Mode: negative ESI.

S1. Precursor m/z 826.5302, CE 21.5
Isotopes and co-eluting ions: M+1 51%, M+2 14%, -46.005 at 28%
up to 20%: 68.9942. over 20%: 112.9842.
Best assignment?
Ion formula C42H77NNaO13-; adduct and structure open. This ion alone may not settle the call. tR 12.0 min.

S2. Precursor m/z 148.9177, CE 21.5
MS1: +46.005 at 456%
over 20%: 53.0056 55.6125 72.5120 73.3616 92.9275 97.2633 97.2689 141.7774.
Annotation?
Reads as inorganic or metal-containing ion. A better scan would help confirm this. Estimated probability 0.78. tR 12.0 min.

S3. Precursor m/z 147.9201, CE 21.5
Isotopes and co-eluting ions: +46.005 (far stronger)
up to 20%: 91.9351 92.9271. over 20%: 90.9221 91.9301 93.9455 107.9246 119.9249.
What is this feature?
Reads as inorganic or metal-containing ion. Estimated probability 0.80. tR 12.0 min.

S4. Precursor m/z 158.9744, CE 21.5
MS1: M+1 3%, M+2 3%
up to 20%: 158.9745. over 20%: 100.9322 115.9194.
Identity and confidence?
Reads as inorganic or metal-containing ion. Estimated probability 0.80. tR 12.0 min.

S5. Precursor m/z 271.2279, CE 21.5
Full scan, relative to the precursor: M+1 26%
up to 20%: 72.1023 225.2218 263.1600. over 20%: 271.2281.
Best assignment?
Best ion formula, uncertain: C16H31O3-. tR 12.0 min.

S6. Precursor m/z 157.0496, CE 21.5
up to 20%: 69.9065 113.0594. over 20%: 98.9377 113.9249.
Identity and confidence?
Reads as inorganic or metal-containing ion. Estimated probability 0.80. The spectrum may be mixed. tR 12.0 min.

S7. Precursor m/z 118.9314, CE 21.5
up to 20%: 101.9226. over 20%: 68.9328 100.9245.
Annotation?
Reads as inorganic or metal-containing ion. Estimated probability 0.80. The spectrum may be mixed. tR 12.0 min.

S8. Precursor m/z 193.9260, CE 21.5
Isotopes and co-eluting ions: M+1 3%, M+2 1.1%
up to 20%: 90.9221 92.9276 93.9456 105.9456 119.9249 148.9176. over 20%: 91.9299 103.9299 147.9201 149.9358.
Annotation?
Reads as inorganic or metal-containing ion. Estimated probability 0.80. tR 12.0 min.

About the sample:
Sample origin: Solanum lycopersicum
Instrument: Thermo Q Exactive Plus Orbitrap
Study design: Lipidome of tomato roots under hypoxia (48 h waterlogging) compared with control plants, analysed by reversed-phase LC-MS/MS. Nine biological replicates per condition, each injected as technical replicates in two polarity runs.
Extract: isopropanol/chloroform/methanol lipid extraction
Material: roots
Treatment: control (no waterlogging)
Method: C30 reversed phase, negative mode
Strain: Moneymaker
Title: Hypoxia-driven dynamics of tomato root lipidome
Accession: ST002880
